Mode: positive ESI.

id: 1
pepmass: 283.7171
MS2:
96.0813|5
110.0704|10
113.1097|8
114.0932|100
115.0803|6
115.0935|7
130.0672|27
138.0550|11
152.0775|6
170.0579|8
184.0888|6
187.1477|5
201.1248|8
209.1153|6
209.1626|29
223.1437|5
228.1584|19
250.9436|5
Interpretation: Unknown. It comes off at 198 s.

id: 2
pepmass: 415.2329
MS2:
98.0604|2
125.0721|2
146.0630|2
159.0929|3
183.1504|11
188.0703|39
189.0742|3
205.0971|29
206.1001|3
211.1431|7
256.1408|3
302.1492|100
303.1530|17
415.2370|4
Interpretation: [M+H]+ of C22H30N4O4; a weak lead is CCC(C)C(N)C(=O)N1CCCC1C(=O)NC(Cc1c[nH]c2ccccc12)C(=O)O or something close to it. Likely class: Carboxylic acids and derivatives. Estimated probability 0.52. It comes off at 199 s.
Peak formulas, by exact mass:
- 415.2370 C22H31N4O4+ (precursor)
- 302.1492 C16H20N3O3+ loss of C6H11NO
- 211.1431 C11H19N2O2+
- 205.0971 C11H13N2O2+
- 188.0703 C11H10NO2+
- 183.1504 C10H19N2O+
Ranked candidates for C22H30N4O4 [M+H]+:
- CCC(C)C(N)C(=O)N1CCCC1C(=O)NC(Cc1c[nH]c2ccccc12)C(=O)O, p=24%
- CC(C)CC(N)C(=O)N1CCCC1C(=O)NC(Cc1c[nH]c2ccccc12)C(=O)O, p=16%
- something else, p=60%

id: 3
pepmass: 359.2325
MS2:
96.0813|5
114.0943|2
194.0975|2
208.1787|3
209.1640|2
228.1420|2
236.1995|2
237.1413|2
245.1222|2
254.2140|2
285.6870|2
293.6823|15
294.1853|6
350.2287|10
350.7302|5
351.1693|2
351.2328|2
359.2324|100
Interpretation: Low-mass fragments fit 96.0813 C6H10N+. It comes off at 207 s.

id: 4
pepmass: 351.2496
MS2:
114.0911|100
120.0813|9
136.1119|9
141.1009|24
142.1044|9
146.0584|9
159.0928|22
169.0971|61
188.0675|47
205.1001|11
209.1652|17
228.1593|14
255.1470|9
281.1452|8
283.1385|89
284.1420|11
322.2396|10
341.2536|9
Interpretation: Low-mass fragments fit 120.0813 C8H10N+. It comes off at 207 s.

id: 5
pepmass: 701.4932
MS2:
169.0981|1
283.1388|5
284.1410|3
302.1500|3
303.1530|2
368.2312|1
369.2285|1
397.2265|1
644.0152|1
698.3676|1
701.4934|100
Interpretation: [M+Na]+ of C36H66N6O6; best candidate, uncertain: O=C1CCCCCNC(=O)CCCCCNC(=O)CCCCCNC(=O)CCCCCNC(=O)CCCCCNC(=O)CCCCCN1. Another ion of the same compound would help confirm this. Estimated probability 0.55. It comes off at 208 s.

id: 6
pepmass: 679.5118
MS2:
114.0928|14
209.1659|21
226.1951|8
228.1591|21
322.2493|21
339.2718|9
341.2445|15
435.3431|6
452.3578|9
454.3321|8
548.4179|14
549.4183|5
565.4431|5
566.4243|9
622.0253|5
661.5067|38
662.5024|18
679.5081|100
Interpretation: Ion formula probably C36H67N6O6+. Estimated probability 0.81. It comes off at 208 s.
Peak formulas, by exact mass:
- 679.5081 C36H67N6O6+ (precursor)
- 661.5067 C36H65N6O5+ loss of H2O
- 566.4243 C30H56N5O5+ loss of C6H11NO
- 454.3321 C24H44N3O5+
- 322.2493 C18H32N3O2+
- 228.1591 C12H22NO3+
- 209.1659 C12H21N2O+
- 114.0928 C6H12NO+

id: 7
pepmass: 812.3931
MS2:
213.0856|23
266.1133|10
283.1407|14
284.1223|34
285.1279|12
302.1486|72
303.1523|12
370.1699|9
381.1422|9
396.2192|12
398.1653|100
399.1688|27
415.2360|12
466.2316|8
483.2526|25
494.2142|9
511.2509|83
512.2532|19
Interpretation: C38H54N9O11+; most likely C38H53N9O11 as [M+H]+. No structure assigned. Estimated probability 0.76. It comes off at 209 s.

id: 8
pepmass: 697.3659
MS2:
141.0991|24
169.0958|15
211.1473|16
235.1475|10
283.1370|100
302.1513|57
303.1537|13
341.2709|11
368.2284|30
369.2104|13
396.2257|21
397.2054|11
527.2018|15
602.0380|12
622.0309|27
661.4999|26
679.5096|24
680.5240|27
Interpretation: C34H49N8O8+; most likely C34H48N8O8 as [M+H]+. No structure assigned. Likely class: Polypeptides. A better scan would help confirm this. Estimated probability 0.92. It comes off at 210 s.
Peak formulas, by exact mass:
- 527.2018 C23H27N8O7+ loss of C11H22O
- 302.1513 C16H20N3O3+
- 235.1475 C18H19+
- 211.1473 C16H19+
Ranked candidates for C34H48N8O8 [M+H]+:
- CCC(C)C(NC(=O)C(CC(N)=O)NC(=O)C(C)NC(=O)C1CCCN1)C(=O)N1CCCC1C(=O)NC(Cc1c[nH]c2ccccc12)C(=O)O (in silico), p=15%
- something else, p=85%

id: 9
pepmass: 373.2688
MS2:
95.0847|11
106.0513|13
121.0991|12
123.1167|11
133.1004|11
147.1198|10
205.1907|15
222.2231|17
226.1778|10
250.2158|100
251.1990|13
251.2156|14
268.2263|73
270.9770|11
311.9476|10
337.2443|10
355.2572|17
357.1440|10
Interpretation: Ion formula probably C19H37N2O5+. Estimated probability 0.58. It comes off at 216 s.
Peak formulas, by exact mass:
- 355.2572 C19H35N2O4+ loss of H2O
- 268.2263 C16H30NO2+ loss of C3H7NO3
- 250.2158 C16H28NO+ loss of C3H9NO4
- 222.2231 C15H28N+ loss of C4H9NO5
- 205.1907 C10H25N2O2+ loss of C9H12O3
- 133.1004 C10H13+
- 123.1167 C9H15+
- 106.0513 C3H8NO3+
- 95.0847 C7H11+
Ranked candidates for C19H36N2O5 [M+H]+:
- Lipoxamycin, CC(C)CCCC(=O)CCCCCCC(=O)CCN(O)C(=O)C(N)CO, p=30%
- CCCCCCCCCCCCCC(=O)NCC(=O)NC(CO)C(=O)O, p=15%
- something else, p=55%

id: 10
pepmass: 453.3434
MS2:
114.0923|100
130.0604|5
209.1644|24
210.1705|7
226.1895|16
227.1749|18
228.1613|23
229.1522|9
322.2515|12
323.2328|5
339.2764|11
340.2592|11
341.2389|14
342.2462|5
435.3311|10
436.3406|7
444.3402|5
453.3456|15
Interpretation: [M+H]+ of C24H44N4O4; best candidate, uncertain: O=C1CCCCCNC(=O)CCCCCNC(=O)CCCCCNC(=O)CCCCCN1. Estimated probability 0.51. It comes off at 219 s.
Peak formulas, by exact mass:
- 453.3456 C24H45N4O4+ (precursor)
- 435.3311 C24H43N4O3+ loss of H2O
- 342.2462 C22H32NO2+ loss of C2H13N3O2
- 340.2592 C18H34N3O3+ loss of C6H11NO
- 339.2764 C18H35N4O2+ loss of C6H10O2
- 323.2328 C18H31N2O3+ loss of C6H14N2O
- 228.1613 C12H22NO3+
- 227.1749 C12H23N2O2+
- 209.1644 C12H21N2O+
- 130.0604 C4H8N3O2+
- 114.0923 C6H12NO+
Ranked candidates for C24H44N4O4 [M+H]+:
- O=C1CCCCCNC(=O)CCCCCNC(=O)CCCCCNC(=O)CCCCCN1, p=51%
- something else, p=49%

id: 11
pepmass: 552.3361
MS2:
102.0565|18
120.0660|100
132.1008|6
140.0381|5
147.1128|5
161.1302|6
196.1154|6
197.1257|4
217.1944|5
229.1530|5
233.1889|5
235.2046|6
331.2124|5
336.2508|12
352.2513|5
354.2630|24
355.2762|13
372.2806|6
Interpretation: Ion formula probably C26H50NO11+. A better scan would help confirm this. Estimated probability 0.77. It comes off at 223 s.
Peak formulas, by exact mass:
- 354.2630 C20H36NO4+ loss of C6H14O7
- 331.2124 C17H31O6+
- 235.2046 C16H27O+
- 233.1889 C16H25O+
- 217.1944 C16H25+
- 132.1008 C6H14NO2+
- 120.0660 C4H10NO3+
- 102.0565 C4H8NO2+

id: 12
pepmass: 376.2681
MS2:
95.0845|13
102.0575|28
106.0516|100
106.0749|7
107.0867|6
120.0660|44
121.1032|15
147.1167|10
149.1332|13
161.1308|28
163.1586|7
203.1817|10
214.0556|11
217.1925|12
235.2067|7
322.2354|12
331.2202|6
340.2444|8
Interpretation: Ion formula probably C19H38NO6+. Estimated probability 0.83. It comes off at 232 s.
Peak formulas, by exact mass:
- 235.2067 C16H27O+ loss of C3H11NO5
- 203.1817 C15H23+ loss of C4H15NO6
- 149.1332 C11H17+
- 147.1167 C11H15+
- 120.0660 C4H10NO3+
- 107.0867 C8H11+
- 106.0516 C3H8NO3+
- 95.0845 C7H11+

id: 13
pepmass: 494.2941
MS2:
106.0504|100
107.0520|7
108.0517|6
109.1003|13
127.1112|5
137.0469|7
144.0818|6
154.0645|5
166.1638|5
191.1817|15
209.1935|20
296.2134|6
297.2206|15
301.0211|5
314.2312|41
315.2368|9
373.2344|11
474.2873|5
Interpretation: Ion formula probably C23H44NO10+. A better scan would help confirm this. Estimated probability 0.82. It comes off at 235 s.
Peak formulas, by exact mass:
- 314.2312 C17H32NO4+ loss of C6H12O6
- 297.2206 C21H29O+ loss of C2H15NO9
- 191.1817 C14H23+
- 154.0645 C11H8N+
- 144.0818 C10H10N+
- 127.1112 C8H15O+
- 109.1003 C8H13+
- 106.0504 C3H8NO3+

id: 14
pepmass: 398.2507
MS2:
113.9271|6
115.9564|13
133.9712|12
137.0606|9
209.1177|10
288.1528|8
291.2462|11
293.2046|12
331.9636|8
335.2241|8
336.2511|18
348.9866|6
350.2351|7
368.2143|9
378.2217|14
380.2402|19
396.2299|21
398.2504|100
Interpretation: Composition C19H37NNaO6+; not identified further. Another ion of the same compound would help confirm this. It comes off at 239 s.

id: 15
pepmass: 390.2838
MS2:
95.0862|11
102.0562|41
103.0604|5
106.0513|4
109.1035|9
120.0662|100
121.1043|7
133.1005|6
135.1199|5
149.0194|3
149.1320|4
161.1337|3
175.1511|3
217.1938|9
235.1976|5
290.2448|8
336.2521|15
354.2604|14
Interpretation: C20H40NO6+; most likely C20H39NO6 as [M+H]+. No structure assigned. Estimated probability 0.83. It comes off at 242 s.
Peak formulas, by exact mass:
- 133.1005 C10H13+
- 120.0662 C4H10NO3+
- 102.0562 C4H8NO2+
- 95.0862 C7H11+

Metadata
Organism or sample type: Bacillus subtilis
Instrument: maXis
Genotype: morphotype T
Strain: EA-CB0015
Data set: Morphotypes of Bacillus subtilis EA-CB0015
